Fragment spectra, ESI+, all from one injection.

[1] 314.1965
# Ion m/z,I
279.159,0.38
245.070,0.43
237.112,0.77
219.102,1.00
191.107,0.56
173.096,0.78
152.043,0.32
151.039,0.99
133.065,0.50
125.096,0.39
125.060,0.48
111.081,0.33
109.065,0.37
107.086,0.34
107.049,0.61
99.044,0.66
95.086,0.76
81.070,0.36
Ion C16H28NO5+, likely [M+NH4]+ of C16H24O5; structure open. Estimated probability 0.77. Observed at 170 s.
Fragment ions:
- 279.159 = C16H23O4+
- 237.112 = C13H17O4+
- 219.102 = C13H15O3+
- 151.039 = C8H7O3+
- 133.065 = C9H9O+
- 125.060 = C7H9O2+
- 111.081 = C7H11O+
- 109.065 = C7H9O+
- 107.086 = C8H11+
- 107.049 = C7H7O+
- 99.044 = C5H7O2+
- 95.086 = C7H11+
- 81.070 = C6H9+

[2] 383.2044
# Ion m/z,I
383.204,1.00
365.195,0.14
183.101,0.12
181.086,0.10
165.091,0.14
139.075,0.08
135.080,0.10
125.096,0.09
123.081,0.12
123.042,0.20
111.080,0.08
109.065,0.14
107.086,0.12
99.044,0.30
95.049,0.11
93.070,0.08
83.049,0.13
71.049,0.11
Tentative composition C20H31O7+. This scan alone may not settle the call. Estimated probability 0.70. Observed at 170 s.
Fragment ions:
- 383.204 = precursor
- 365.195 = C20H29O6+
- 183.101 = C10H15O3+
- 181.086 = C10H13O3+
- 165.091 = C10H13O2+
- 139.075 = C8H11O2+
- 135.080 = C9H11O+
- 111.080 = C7H11O+
- 109.065 = C7H9O+
- 107.086 = C8H11+
- 99.044 = C5H7O2+
- 95.049 = C6H7O+
- 93.070 = C7H9+
- 83.049 = C5H7O+
- 71.049 = C4H7O+

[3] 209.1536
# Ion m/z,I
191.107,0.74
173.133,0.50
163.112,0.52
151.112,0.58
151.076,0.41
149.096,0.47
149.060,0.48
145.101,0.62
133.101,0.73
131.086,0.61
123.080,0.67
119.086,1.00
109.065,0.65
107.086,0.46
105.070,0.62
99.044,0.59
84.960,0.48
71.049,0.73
Ion C13H21O2+, likely [M+H]+ of C13H20O2; structure open. Estimated probability 0.81. Observed at 174 s.
Ranked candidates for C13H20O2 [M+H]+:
- CC(=O)C=CC12OC1(C)CCCC2(C)C, p=0.07
- CC(=O)C=CC1C(C)=CC(O)CC1(C)C, p=0.04
- CC(=O)C=CC1C(C)=CCC(O)C1(C)C, p=0.03
- none of these, p=0.86
Fragment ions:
- 173.133 = C13H17+
- 163.112 = C11H15O+
- 151.112 = C10H15O+
- 151.076 = C9H11O2+
- 149.096 = C10H13O+
- 145.101 = C11H13+
- 131.086 = C10H11+
- 119.086 = C9H11+
- 109.065 = C7H9O+
- 107.086 = C8H11+
- 105.070 = C8H9+
- 99.044 = C5H7O2+
- 71.049 = C4H7O+

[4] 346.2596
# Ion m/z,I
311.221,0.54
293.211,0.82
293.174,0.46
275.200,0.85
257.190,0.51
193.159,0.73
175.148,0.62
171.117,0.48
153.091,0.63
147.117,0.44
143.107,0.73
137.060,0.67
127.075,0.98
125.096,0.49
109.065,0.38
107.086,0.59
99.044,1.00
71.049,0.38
Ion C18H36NO5+, likely [M+NH4]+ of C18H32O5; structure open. Estimated probability 0.88. Observed at 175 s.
Fragment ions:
- 311.221 = C18H31O4+
- 293.211 = C18H29O3+
- 275.200 = C18H27O2+
- 257.190 = C18H25O+
- 175.148 = C13H19+
- 171.117 = C13H15+
- 153.091 = C9H13O2+
- 147.117 = C11H15+
- 143.107 = C8H15O2+
- 137.060 = C8H9O2+
- 127.075 = C7H11O2+
- 109.065 = C7H9O+
- 107.086 = C8H11+
- 99.044 = C5H7O2+
- 71.049 = C4H7O+

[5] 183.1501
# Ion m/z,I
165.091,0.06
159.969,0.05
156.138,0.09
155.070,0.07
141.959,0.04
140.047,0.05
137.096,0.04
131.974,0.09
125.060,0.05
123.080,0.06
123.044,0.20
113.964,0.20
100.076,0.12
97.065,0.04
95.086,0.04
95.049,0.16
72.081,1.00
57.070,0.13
Tentative composition C10H19N2O+. Estimated probability 0.89. Observed at 174 s.
Fragment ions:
- 156.138 = C9H18NO+
- 137.096 = C9H13O+
- 100.076 = C5H10NO+
- 95.086 = C7H11+
- 95.049 = C6H7O+
- 72.081 = C4H10N+
- 57.070 = C4H9+

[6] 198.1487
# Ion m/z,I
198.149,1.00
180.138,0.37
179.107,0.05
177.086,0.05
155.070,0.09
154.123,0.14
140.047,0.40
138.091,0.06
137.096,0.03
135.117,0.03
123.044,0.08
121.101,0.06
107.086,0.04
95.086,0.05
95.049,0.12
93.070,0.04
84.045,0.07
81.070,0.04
Ion formula C11H20NO2+; adduct and structure open. Estimated probability 0.93. Observed at 172 s.
Fragment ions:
- 198.149 = precursor
- 180.138 = C11H18NO+
- 154.123 = C9H16NO+
- 138.091 = C8H12NO+
- 137.096 = C9H13O+
- 135.117 = C10H15+
- 107.086 = C8H11+
- 95.086 = C7H11+
- 95.049 = C6H7O+
- 93.070 = C7H9+
- 84.045 = C4H6NO+
- 81.070 = C6H9+

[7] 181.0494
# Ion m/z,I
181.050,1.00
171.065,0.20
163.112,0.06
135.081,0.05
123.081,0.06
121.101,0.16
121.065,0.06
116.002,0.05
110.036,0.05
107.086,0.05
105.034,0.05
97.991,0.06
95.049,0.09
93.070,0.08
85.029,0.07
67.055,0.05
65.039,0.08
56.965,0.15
Ion formula C9H9O4+; adduct and structure open. This scan alone may not settle the call. Observed at 172 s.

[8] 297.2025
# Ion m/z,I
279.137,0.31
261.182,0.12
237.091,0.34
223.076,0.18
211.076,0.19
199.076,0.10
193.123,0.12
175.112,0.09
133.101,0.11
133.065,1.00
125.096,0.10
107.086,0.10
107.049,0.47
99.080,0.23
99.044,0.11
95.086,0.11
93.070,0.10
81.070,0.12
Precursor loses 2 H2O to 261.182. Small ions: 95.086 C7H11+, 93.070 C7H9+, 81.070 C6H9+. Observed at 175 s.

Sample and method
Organism: Homo sapiens
Mass spectrometer: Q Exactive
Extract: ethanol-water (9:1)
Material: vagina
Method: C18 positive ESI, Q Exactive
Clinical group: healthy
Title: Amerindians UrbanizationGradient
Repository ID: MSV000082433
